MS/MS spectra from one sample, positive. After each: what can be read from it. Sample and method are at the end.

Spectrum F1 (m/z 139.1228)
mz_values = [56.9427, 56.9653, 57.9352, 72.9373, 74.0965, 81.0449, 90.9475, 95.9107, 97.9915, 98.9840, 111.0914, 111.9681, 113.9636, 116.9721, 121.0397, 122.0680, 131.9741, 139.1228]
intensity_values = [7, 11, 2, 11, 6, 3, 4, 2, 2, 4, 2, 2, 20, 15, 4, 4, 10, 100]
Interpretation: Reads as inorganic or metal-containing ion. tR 0.5 min.

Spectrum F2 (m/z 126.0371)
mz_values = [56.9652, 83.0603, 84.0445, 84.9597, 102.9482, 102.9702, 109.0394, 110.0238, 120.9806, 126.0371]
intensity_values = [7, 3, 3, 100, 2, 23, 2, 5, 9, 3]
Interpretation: The ion is C6H8NS+. A better scan would help confirm this. Some main peaks are unassigned, so the spectrum may be mixed. tR 0.5 min.

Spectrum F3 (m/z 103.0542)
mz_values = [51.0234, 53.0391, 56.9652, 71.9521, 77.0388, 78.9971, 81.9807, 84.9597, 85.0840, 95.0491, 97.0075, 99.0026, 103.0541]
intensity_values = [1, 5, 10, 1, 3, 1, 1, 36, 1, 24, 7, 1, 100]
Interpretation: The ion is C8H7+. A better scan would help confirm this. tR 0.5 min.

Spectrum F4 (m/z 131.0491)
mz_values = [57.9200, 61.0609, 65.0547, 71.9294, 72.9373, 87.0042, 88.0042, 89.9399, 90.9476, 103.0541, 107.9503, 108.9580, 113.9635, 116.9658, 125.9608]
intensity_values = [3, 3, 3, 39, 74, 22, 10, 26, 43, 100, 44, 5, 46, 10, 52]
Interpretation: Neutral losses: CO to 103.0541. Tentatively Cinnamic acid, O=C(O)C=Cc1ccccc1 (C9H8O2, [M+H-H2O]+). Some main peaks are unassigned, so the spectrum may be mixed. tR 0.5 min.

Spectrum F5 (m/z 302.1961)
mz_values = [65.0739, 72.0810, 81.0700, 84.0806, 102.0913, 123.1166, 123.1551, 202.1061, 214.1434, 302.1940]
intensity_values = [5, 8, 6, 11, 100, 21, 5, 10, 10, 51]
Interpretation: Formula candidates: C15H28NO5+ (score 0.86, explains 77%). The first would be C15H27NO5 as [M+H]+. If C15H28NO5+: fragment formulas: 123.1166 C9H15+, 102.0913 C5H12NO+. tR 0.5 min.

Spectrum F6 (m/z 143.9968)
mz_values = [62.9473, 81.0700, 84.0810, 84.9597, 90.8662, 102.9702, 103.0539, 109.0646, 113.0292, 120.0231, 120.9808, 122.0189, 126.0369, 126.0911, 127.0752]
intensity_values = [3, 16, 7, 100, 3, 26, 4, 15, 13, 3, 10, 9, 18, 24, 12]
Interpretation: Reads as calcium adduct ion (CaC4H5N2Na+). A better scan would help confirm this. tR 0.6 min.

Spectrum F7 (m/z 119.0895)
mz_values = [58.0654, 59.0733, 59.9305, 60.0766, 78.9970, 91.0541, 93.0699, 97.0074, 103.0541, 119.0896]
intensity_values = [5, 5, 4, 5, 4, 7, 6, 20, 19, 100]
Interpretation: Not annotated. tR 0.6 min.

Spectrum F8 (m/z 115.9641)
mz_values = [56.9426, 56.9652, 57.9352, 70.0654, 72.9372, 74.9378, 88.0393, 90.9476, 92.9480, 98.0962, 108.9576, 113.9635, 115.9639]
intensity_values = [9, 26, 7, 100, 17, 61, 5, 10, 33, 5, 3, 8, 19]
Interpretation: Reads as inorganic or metal-containing ion. A better scan would help confirm this. tR 0.6 min.

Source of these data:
Source given for the study: environmental samples
Mass spectrometer: Q Exactive
Study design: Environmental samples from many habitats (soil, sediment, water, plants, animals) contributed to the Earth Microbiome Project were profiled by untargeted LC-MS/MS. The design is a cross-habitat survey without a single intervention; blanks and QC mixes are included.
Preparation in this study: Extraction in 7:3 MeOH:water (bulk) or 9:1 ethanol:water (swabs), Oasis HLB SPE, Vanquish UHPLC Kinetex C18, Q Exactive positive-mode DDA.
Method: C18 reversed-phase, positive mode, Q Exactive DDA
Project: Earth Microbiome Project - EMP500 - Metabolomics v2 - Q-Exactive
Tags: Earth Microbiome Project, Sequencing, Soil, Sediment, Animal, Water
